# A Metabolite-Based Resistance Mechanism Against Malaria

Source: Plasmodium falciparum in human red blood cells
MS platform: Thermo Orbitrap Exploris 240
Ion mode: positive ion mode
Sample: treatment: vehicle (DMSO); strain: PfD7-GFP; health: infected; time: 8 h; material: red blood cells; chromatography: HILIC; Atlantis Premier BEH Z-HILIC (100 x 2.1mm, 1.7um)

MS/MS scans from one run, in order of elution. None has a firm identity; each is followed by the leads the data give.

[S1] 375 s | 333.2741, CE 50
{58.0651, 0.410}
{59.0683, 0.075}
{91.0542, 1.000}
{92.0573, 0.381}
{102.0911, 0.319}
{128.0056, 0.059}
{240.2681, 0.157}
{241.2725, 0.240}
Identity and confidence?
Fragments with one fitting formula: 102.0911 C5H12NO+, 91.0542 C7H7+, 58.0651 C3H8N+. Commonly read as 91.0542 (benzyl or tropylium), though other structures fit. No confident formula. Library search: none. The spectrum may be mixed.

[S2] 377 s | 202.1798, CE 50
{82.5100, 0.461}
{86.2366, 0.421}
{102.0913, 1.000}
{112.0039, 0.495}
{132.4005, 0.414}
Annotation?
Composition C11H24NO2+; not identified further. This scan alone may not settle the call. The spectrum may be mixed.

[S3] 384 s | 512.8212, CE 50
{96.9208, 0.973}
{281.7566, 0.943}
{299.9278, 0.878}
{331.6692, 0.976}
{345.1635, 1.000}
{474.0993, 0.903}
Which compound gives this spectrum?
Likely inorganic or metal-containing ion.

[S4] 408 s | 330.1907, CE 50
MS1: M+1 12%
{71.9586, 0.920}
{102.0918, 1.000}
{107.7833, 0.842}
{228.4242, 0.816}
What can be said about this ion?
Ion formula probably C16H28NO6+. This scan alone may not settle the call. Much of the strong signal is not assigned to this ion.

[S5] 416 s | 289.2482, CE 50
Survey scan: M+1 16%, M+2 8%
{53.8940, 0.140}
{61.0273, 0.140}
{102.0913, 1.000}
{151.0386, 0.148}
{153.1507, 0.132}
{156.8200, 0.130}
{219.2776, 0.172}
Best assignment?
Fragments with one fitting formula: 102.0913 C5H12NO+. Tentative formulas, best first: C15H33N2O3+, score 0.61. The first would be C15H32N2O3 as [M+H]+. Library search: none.

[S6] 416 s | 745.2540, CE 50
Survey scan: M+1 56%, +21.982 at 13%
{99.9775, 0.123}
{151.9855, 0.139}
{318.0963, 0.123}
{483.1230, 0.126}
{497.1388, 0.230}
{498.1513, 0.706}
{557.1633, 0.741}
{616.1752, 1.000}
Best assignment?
Tentative formulas, best first: C44H39F2N2O5S+, score 0.11. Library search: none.

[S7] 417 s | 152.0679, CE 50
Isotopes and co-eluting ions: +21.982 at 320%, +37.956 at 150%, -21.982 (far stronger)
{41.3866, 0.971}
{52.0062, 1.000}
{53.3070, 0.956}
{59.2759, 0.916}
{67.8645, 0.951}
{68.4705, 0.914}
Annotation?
Composition C6H11NNaO2+; not identified further. Another ion of the same compound would help confirm this. Much of the strong signal is not assigned to this ion.

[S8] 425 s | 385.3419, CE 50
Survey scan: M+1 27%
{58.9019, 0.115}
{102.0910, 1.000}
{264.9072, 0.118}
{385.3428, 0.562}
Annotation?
Ion formula probably C22H45N2O3+. This scan alone may not settle the call.
Annotated peaks: 385.3428: precursor | 102.0910: C5H12NO+

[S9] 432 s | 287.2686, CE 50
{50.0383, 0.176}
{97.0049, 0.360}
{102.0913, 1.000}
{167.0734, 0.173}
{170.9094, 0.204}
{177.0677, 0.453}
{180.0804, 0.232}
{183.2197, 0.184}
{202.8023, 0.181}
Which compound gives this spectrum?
Composition C16H35N2O2+; not identified further. Much of the strong signal is not assigned to this ion. The spectrum may be mixed.

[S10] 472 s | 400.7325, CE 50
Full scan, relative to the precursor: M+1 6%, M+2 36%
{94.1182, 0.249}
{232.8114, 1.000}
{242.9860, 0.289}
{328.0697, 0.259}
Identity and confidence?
Likely inorganic or metal-containing ion.

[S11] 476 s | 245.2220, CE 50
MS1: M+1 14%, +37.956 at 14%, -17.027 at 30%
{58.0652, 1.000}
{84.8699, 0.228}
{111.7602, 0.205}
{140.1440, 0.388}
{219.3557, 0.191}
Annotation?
Ion formula probably C13H29N2O2+.
Annotated peaks: 140.1440: C9H18N+ | 58.0652: C3H8N+

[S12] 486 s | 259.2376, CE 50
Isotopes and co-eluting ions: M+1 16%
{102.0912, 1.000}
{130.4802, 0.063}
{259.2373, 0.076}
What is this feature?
Ion formula probably C14H31N2O2+. This scan alone may not settle the call.
Annotated peaks: 259.2373: precursor | 102.0912: C5H12NO+

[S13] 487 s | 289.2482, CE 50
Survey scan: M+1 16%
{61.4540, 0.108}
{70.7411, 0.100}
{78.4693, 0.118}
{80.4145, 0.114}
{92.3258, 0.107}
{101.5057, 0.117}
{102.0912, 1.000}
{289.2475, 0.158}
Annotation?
Ion formula probably C15H33N2O3+. This scan alone may not settle the call.
Annotated peaks: 289.2475: precursor | 102.0912: C5H12NO+

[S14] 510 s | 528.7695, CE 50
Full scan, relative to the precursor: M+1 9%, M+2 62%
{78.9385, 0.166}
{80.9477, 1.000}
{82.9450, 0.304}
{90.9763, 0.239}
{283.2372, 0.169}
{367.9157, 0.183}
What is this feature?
Likely inorganic or metal-containing ion.

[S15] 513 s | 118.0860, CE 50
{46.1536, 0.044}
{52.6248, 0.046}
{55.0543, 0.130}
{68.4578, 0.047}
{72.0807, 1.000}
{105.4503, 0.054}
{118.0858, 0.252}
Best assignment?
Composition C5H12NO2+; not identified further. Class: Carboxylic acids and derivatives.
Annotated peaks: 118.0858: precursor | 72.0807: C4H10N+ (CH2O2 lost) | 55.0543: C4H7+ (CH5NO2 lost)

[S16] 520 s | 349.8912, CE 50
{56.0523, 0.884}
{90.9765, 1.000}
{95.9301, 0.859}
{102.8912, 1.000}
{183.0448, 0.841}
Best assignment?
Likely inorganic or metal-containing ion.

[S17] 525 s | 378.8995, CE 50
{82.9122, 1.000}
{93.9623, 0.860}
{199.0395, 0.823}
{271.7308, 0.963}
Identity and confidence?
Likely inorganic or metal-containing ion.

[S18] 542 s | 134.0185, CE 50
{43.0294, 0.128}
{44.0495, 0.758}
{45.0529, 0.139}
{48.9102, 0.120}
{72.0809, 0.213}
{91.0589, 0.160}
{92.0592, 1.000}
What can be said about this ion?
No confident formula. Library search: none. The spectrum may be mixed.

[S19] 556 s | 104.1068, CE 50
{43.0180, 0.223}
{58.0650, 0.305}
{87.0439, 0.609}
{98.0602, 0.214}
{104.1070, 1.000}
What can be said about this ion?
Composition C5H14NO+; not identified further. The spectrum may be mixed.

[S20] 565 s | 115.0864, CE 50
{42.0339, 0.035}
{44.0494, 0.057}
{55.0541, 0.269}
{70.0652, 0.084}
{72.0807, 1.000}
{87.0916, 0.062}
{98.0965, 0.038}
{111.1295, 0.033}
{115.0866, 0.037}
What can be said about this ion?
Ion C5H11N2O+, likely [M+H]+ of C5H10N2O; structure open. The spectrum may be mixed.
Annotated peaks: 115.0866: precursor | 87.0916: C4H11N2+ (CO lost) | 72.0807: C4H10N+ (HNCO lost) | 70.0652: C4H8N+ (CH3NO lost) | 55.0541: C4H7+ (CH4N2O lost) | 44.0494: C2H6N+ (C3H5NO lost)

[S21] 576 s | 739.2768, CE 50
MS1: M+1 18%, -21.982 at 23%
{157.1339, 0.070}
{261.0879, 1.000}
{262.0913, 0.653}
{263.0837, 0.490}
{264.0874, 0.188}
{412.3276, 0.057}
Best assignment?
Fragments with one fitting formula: 157.1339 C8H17N2O+. Tentative formulas, best first: C31H43N6O15+, score 0.26. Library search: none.

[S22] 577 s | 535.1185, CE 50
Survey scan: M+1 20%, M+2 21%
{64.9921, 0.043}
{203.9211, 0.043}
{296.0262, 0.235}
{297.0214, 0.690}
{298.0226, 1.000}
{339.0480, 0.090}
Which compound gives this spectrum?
No confident formula. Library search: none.

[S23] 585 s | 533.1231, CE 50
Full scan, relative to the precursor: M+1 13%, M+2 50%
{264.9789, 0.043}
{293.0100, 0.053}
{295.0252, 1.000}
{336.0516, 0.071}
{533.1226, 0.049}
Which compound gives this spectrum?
No confident formula. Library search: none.

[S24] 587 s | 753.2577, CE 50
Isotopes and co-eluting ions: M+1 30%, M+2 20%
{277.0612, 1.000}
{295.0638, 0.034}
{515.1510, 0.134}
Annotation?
Tentative formulas, best first: C34H42N4NaO14+, score 0.11; C40H41N4O9S+, score 0.10. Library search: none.

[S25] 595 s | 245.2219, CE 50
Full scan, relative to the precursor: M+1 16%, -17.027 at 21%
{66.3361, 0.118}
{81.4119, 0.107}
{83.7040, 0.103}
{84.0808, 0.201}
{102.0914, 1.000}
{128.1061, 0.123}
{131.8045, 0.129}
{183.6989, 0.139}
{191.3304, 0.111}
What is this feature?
Composition C13H29N2O2+; not identified further.
Annotated peaks: 128.1061: C7H14NO+ | 102.0914: C5H12NO+ | 84.0808: C5H10N+

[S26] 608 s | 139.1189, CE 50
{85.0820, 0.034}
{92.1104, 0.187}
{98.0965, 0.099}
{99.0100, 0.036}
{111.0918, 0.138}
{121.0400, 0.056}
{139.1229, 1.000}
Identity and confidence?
No confident formula. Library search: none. The spectrum may be mixed.

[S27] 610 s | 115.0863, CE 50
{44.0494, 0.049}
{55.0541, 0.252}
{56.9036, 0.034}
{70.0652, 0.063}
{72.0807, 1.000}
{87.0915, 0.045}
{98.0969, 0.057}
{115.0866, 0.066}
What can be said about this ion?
Ion C5H11N2O+, likely [M+H]+ of C5H10N2O; structure open. The spectrum may be mixed.
Annotated peaks: 115.0866: precursor | 87.0915: C4H11N2+ (CO lost) | 72.0807: C4H10N+ (HNCO lost) | 70.0652: C4H8N+ (CH3NO lost) | 55.0541: C4H7+ (CH4N2O lost) | 44.0494: C2H6N+ (C3H5NO lost)

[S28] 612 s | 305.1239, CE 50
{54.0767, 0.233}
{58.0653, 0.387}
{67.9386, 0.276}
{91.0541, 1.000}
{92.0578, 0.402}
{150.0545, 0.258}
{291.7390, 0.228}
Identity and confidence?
Fragments with one fitting formula: 150.0545 C8H8NO2+, 91.0541 C7H7+, 58.0653 C3H8N+. Commonly read as 91.0541 (benzyl or tropylium), though other structures fit. No confident formula. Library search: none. The spectrum may be mixed.

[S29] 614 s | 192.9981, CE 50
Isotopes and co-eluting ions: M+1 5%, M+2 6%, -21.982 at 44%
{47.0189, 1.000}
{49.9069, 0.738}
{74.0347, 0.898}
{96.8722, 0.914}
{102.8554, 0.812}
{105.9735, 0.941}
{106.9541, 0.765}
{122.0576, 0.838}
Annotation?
Likely inorganic or metal-containing ion.
